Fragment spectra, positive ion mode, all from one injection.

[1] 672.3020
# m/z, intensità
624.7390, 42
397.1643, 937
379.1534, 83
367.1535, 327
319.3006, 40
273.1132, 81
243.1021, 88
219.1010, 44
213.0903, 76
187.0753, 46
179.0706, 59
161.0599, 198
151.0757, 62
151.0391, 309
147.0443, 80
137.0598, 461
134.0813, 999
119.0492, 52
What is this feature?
Small ions: 151.0757 C9H11O2+, 134.0813 C5H12NO3+. Candidate ion formulas, none certain: C35H46NO12+ (95% of fragment height). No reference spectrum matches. Retention time: 152 s.

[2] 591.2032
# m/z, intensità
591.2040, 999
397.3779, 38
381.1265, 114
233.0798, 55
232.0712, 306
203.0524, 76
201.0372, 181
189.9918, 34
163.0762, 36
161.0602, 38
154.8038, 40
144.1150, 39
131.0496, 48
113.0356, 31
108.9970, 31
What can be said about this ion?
[M+Na]+ of C27H36O13; a weak lead is Guaiacylglycerol beta-sinapyl ether 7-O-glucoside, COc1cc(C(OC2OC(CO)C(O)C(O)C2O)C(CO)Oc2c(OC)cc(C=CCO)cc2OC)ccc1O or something close to it. Retention time: 153 s.
Ranked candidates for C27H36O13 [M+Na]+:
- Guaiacylglycerol beta-sinapyl ether 7-O-glucoside, COc1cc(C(OC2OC(CO)C(O)C(O)C2O)C(CO)Oc2c(OC)cc(C=CCO)cc2OC)ccc1O: 63%
- COc1cc(C=CCO)ccc1OC(CO)C(OC1OC(CO)C(O)C(O)C1O)c1cc(OC)c(O)c(OC)c1: 8%
- none of these: 29%
Peak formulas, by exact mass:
- m/z 131.0496 C9H7O+
- m/z 161.0602 C10H9O2+
- m/z 163.0762 C10H11O2+
- m/z 201.0372 C6H10NaO6+
- m/z 203.0524 C6H12NaO6+
- m/z 232.0712 C11H13NaO4+•
- m/z 591.2040 precursor

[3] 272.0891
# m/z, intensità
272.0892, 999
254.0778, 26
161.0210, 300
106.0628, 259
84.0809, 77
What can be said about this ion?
C13H15NNaO4+; most likely C13H15NO4 as [M+Na]+. No structure assigned. Retention time: 154 s.
Ranked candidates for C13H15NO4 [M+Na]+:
- 1-(3-hydroxybenzoyl)piperidine-2-carboxylic acid, O=C(O)C1CCCCN1C(=O)c1cccc(O)c1: 17%
- none of these: 83%
Peak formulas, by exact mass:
- m/z 84.0809 C5H10N+ loss of C8H5NaO4
- m/z 106.0628 C5H9NNa+ loss of C8H6O4
- m/z 161.0210 C7H6NaO3+ loss of C6H9NO
- m/z 254.0778 C13H13NNaO3+ loss of H2O
- m/z 272.0892 precursor

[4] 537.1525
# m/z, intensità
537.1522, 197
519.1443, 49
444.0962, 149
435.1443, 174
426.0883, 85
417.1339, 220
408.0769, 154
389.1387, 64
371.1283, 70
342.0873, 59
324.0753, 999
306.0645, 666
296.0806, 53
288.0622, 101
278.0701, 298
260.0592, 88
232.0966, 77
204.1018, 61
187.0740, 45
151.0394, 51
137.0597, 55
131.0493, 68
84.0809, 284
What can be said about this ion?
Small ions: 84.0809 C5H10N+. Candidate ion formulas, none certain: C24H29N2O10S+ (100% of fragment height). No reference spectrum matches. Retention time: 154 s.

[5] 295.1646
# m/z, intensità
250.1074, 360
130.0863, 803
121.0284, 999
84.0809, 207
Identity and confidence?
Mass differences fit C2H7N to 250.1074. Small ions: 130.0863 C6H12NO2+, 84.0809 C5H10N+. Candidate ion formulas, none certain: C15H23N2O4+ (96% of fragment height). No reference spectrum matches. Retention time: 155 s.

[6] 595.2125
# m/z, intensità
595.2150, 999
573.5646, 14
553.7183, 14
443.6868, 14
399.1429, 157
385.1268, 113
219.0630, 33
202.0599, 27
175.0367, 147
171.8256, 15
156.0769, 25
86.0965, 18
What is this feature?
Small ions: 156.0769 C6H10N3O2+, 86.0965 C5H12N+. No formula scored well. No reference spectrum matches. Retention time: 155 s.

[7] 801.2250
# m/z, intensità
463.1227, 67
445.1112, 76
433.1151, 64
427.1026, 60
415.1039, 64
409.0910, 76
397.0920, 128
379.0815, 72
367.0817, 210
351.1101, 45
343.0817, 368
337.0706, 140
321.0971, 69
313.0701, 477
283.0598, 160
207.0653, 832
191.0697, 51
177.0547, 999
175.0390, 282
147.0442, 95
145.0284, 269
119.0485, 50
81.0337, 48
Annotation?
[M+H]+ of C38H40O19; a weak lead is 6'''-O-Sinapoylsaponarin, COc1cc(C=CC(=O)OCC2OC(Oc3cc4oc(-c5ccc(O)cc5)cc(=O)c4c(O)c3C3OC(CO)C(O)C(O)C3O)C(O)C(O)C2O)cc(OC)c1O or something close to it. Likely class: Flavonoids. Retention time: 157 s.
Ranked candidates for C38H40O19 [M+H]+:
- 6'''-O-Sinapoylsaponarin, COc1cc(C=CC(=O)OCC2OC(Oc3cc4oc(-c5ccc(O)cc5)cc(=O)c4c(O)c3C3OC(CO)C(O)C(O)C3O)C(O)C(O)C2O)cc(OC)c1O: 15%
- 2''-O-(6-sinapoylglucosyl)isovitexin, COc1cc(C=CC(=O)OCC2OC(OC3C(c4c(O)cc5oc(-c6ccc(O)cc6)cc(=O)c5c4O)OC(CO)C(O)C3O)C(O)C(O)C2O)cc(OC)c1O: 9%
- none of these: 76%
Peak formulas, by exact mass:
- m/z 81.0337 C5H5O+
- m/z 119.0485 C8H7O+
- m/z 145.0284 C9H5O2+
- m/z 147.0442 C9H7O2+
- m/z 175.0390 C10H7O3+
- m/z 177.0547 C10H9O3+
- m/z 191.0697 C11H11O3+
- m/z 207.0653 C11H11O4+
- m/z 283.0598 C16H11O5+
- m/z 313.0701 C17H13O6+
- m/z 321.0971 C16H17O7+
- m/z 337.0706 C19H13O6+
- m/z 343.0817 C18H15O7+
- m/z 367.0817 C20H15O7+
- m/z 379.0815 C21H15O7+
- m/z 397.0920 C21H17O8+
- m/z 409.0910 C22H17O8+
- m/z 415.1039 C21H19O9+
- m/z 427.1026 C22H19O9+
- m/z 433.1151 C21H21O10+
- m/z 445.1112 C22H21O10+
- m/z 463.1227 C22H23O11+

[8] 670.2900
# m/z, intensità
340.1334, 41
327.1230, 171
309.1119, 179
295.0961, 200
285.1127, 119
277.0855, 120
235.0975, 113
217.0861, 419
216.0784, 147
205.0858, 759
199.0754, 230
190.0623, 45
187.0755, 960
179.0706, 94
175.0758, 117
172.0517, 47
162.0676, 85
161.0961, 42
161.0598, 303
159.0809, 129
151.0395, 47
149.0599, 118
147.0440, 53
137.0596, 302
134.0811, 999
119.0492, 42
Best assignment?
Candidate ion formulas, none certain: C32H48NO12S+ (100% of fragment height). If C32H48NO12S+: peaks explained: 340.1334 C23H18NO2+, 327.1230 C19H19O5+, 309.1119 C19H17O4+, 295.0961 C18H15O4+, 285.1127 C17H17O4+, 277.0855 C18H13O3+, 235.0975 C13H15O4+, 217.0861 C13H13O3+, 205.0858 C12H13O3+, 199.0754 C13H11O2+, 187.0755 C12H11O2+, 179.0706 C10H11O3+, 175.0758 C11H11O2+, 161.0961 C11H13O+, 161.0598 C10H9O2+, 159.0809 C11H11O+, 151.0395 C8H7O3+, 149.0599 C9H9O2+, 147.0440 C9H7O2+, 137.0596 C8H9O2+, 119.0492 C8H7O+. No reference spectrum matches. Retention time: 157 s.

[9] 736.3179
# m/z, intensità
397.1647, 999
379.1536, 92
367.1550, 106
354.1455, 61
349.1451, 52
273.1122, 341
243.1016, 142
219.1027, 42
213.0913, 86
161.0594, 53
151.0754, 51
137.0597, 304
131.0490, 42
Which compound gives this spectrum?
Candidate ion formulas, none certain: C36H50NO15+ (100% of fragment height). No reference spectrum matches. Retention time: 158 s.

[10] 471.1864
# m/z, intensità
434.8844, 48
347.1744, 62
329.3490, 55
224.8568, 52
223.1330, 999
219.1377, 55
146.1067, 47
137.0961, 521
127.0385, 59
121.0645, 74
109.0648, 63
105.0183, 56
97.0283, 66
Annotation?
Tentative composition C22H31O11+. Retention time: 158 s.
Peak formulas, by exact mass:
- m/z 97.0283 C5H5O2+
- m/z 105.0183 C3H5O4+
- m/z 109.0648 C7H9O+
- m/z 121.0645 C8H9O+
- m/z 127.0385 C6H7O3+
- m/z 137.0961 C9H13O+
- m/z 219.1377 C14H19O2+
- m/z 223.1330 C13H19O3+

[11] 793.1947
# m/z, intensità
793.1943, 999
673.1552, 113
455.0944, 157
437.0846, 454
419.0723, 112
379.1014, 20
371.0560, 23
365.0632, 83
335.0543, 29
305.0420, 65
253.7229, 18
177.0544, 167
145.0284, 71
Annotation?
[M+Na]+ of C37H38O18; a weak lead is 6'''-Feruloylsaponarin, COc1cc(C=CC(=O)OCC2OC(Oc3cc4oc(-c5ccc(O)cc5)cc(=O)c4c(O)c3C3OC(CO)C(O)C(O)C3O)C(O)C(O)C2O)ccc1O or something close to it. Likely class: Flavonoids. Retention time: 160 s.
Ranked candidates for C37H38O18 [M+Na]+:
- 2''-O-(6-feruloylglucosyl)isovitexin, COc1cc(C=CC(=O)OCC2OC(OC3C(c4c(O)cc5oc(-c6ccc(O)cc6)cc(=O)c5c4O)OC(CO)C(O)C3O)C(O)C(O)C2O)ccc1O: 27%
- 6'''-Feruloylsaponarin, COc1cc(C=CC(=O)OCC2OC(Oc3cc4oc(-c5ccc(O)cc5)cc(=O)c4c(O)c3C3OC(CO)C(O)C(O)C3O)C(O)C(O)C2O)ccc1O: 12%
- none of these: 61%
Peak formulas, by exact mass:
- m/z 145.0284 C9H5O2+
- m/z 177.0544 C10H9O3+
- m/z 305.0420 C16H10NaO5+
- m/z 365.0632 C18H14NaO7+
- m/z 437.0846 C21H18NaO9+
- m/z 455.0944 C21H20NaO10+
- m/z 793.1943 precursor

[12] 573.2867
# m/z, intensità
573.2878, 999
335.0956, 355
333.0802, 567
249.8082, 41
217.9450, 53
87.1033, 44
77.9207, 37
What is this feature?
C26H46NaO12+; most likely C26H46O12 as [M+Na]+. No structure assigned. A better scan would help confirm this. Retention time: 164 s.
Peak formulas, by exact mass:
- m/z 333.0802 C11H18NaO10+
- m/z 335.0956 C11H20NaO10+
- m/z 573.2878 precursor

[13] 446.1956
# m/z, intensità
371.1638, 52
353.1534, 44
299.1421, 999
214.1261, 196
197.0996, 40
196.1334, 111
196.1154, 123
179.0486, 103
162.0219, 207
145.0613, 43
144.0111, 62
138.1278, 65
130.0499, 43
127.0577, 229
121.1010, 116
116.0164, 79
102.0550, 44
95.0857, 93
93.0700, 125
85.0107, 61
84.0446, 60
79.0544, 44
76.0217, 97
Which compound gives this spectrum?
Tentative composition C19H32N3O7S+. Retention time: 165 s.
Peak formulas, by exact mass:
- m/z 76.0217 C2H6NS+
- m/z 79.0544 C6H7+
- m/z 84.0446 C4H6NO+
- m/z 85.0107 C4H5S+
- m/z 93.0700 C7H9+
- m/z 95.0857 C7H11+
- m/z 102.0550 C4H8NO2+
- m/z 116.0164 C4H6NOS+
- m/z 121.1010 C9H13+
- m/z 127.0577 C7H11S+
- m/z 130.0499 C5H8NO3+
- m/z 138.1278 C9H16N+
- m/z 144.0111 C5H6NO2S+
- m/z 145.0613 C5H9N2O3+
- m/z 162.0219 C5H8NO3S+
- m/z 196.1154 C11H18NS+
- m/z 196.1334 C11H18NO2+
- m/z 197.0996 C11H17OS+
- m/z 214.1261 C11H20NOS+
- m/z 299.1421 C14H23N2O3S+ loss of C5H9NO4
- m/z 353.1534 C17H25N2O4S+ loss of C2H7NO3
- m/z 371.1638 C17H27N2O5S+ loss of C2H5NO2

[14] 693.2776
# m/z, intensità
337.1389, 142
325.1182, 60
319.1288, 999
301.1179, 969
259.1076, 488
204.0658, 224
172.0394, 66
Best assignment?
Tentative composition C35H41N4O11+. Likely class: Tetrapyrroles and derivatives. Retention time: 165 s.
Peak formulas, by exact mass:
- m/z 172.0394 C10H6NO2+
- m/z 204.0658 C11H10NO3+
- m/z 259.1076 C14H15N2O3+
- m/z 301.1179 C16H17N2O4+
- m/z 319.1288 C16H19N2O5+
- m/z 325.1182 C18H17N2O4+
- m/z 337.1389 C16H21N2O6+

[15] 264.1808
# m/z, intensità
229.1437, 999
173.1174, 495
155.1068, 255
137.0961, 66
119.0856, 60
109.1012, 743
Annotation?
A weak lead: MG 9:1;O, C12H22O5, [M+NH4]+. Retention time: 168 s.
Peak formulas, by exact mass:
- m/z 109.1012 C8H13+ loss of C4H13NO5
- m/z 119.0856 C9H11+ loss of C3H15NO5
- m/z 137.0961 C9H13O+ loss of C3H13NO4
- m/z 155.1068 C9H15O2+ loss of C3H11NO3
- m/z 173.1174 C9H17O3+ loss of C3H9NO2
- m/z 229.1437 C12H21O4+ loss of H2O + NH3

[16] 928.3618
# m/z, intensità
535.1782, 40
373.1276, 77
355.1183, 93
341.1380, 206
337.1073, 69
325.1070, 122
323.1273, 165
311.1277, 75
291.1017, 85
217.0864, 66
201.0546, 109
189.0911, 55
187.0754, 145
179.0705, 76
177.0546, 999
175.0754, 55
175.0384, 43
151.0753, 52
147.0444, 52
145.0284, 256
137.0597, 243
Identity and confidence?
C46H58NO19+; most likely C46H54O19 as [M+NH4]+. No structure assigned. Retention time: 169 s.
Peak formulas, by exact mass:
- m/z 137.0597 C8H9O2+
- m/z 145.0284 C9H5O2+
- m/z 147.0444 C9H7O2+
- m/z 151.0753 C9H11O2+
- m/z 175.0384 C10H7O3+
- m/z 175.0754 C11H11O2+
- m/z 177.0546 C10H9O3+
- m/z 179.0705 C10H11O3+
- m/z 187.0754 C12H11O2+
- m/z 189.0911 C12H13O2+
- m/z 201.0546 C12H9O3+
- m/z 217.0864 C13H13O3+
- m/z 291.1017 C19H15O3+
- m/z 311.1277 C19H19O4+
- m/z 323.1273 C20H19O4+
- m/z 325.1070 C19H17O5+
- m/z 337.1073 C20H17O5+
- m/z 341.1380 C20H21O5+
- m/z 355.1183 C20H19O6+
- m/z 373.1276 C20H21O7+

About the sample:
Source: Cucumis melo
Acquired on: q-exactive
Sample: material: stem; treatment: untreated seeds (control); time: 45 days plant
Dataset: Bacterized plants 2 - control and 3610
Accession: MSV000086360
